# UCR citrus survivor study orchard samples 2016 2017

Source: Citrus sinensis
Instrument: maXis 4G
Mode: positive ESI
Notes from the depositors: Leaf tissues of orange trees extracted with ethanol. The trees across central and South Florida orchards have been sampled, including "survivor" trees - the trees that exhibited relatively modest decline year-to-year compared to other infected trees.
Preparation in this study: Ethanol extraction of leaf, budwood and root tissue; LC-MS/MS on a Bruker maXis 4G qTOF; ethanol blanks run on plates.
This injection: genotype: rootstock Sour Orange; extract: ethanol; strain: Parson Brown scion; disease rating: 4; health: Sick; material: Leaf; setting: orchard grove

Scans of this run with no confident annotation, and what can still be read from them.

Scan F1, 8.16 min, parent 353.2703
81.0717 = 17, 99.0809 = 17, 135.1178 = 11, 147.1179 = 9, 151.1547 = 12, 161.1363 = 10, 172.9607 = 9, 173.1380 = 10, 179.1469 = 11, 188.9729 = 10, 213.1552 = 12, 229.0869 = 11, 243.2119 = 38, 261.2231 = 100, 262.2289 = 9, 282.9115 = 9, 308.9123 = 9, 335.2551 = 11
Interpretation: Fragments with one fitting formula: 135.1178 C10H15+. Candidate ion formulas, none certain: C21H37O4+ 0.37. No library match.

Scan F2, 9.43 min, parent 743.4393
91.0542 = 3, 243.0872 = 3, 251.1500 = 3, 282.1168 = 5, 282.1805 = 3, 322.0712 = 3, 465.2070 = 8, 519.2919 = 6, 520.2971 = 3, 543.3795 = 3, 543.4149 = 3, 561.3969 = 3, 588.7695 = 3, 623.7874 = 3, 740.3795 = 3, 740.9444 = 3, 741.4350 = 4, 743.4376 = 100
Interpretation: Fragments with one fitting formula: 91.0542 C7H7+. No confident formula. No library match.

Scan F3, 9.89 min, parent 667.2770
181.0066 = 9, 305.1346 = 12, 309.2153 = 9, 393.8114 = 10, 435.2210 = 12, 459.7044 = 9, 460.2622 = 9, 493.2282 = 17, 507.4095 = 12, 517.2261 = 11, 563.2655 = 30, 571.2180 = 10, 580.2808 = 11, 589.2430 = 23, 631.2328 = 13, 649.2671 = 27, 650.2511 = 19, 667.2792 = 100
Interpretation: Neutral losses: NH3 to 650.2511, H2O to 649.2671. Candidate ion formulas, none certain: C37H39N4O8+ 0.39; C42H39N2O6+ 0.09. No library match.

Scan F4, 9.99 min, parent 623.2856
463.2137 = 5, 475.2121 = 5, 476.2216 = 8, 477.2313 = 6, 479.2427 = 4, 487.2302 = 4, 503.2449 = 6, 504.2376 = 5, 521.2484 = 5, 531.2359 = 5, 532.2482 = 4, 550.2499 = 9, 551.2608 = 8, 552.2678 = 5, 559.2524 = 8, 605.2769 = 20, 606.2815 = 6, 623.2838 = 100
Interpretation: Neutral losses: H2O to 605.2769. Candidate ion formulas, none certain: C36H39N4O6+ 0.17. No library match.

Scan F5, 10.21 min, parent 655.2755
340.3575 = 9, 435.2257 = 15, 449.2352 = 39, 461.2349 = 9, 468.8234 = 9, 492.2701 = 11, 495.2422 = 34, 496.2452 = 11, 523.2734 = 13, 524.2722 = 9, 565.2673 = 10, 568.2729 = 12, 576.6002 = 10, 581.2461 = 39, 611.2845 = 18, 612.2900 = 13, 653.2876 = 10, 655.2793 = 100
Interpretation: Neutral losses: CO2 to 611.2845. No confident formula. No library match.

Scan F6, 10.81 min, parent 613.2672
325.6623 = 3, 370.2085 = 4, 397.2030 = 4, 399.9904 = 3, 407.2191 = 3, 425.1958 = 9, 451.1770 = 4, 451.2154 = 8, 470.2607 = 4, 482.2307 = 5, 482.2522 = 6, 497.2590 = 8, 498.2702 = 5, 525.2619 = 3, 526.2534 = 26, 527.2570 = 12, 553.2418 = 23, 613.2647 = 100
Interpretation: Neutral losses: C2H4O2 to 553.2418, C6H10O5 to 451.2154. No confident formula. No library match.

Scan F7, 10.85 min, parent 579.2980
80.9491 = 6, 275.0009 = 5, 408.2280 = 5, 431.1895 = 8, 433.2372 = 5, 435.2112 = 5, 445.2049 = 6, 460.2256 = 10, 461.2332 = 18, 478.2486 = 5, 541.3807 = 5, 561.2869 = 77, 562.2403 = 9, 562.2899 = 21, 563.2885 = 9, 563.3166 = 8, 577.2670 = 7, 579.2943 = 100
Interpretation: Neutral losses: H2O to 561.2869. Candidate ion formulas, none certain: C35H39N4O4+ 0.09. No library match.

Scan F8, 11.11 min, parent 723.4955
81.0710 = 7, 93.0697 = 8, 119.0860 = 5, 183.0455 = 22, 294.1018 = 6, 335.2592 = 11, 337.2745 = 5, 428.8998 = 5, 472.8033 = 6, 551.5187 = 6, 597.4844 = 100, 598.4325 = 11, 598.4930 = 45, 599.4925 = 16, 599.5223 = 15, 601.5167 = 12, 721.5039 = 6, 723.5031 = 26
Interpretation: Ion formula probably C41H72O8P+.
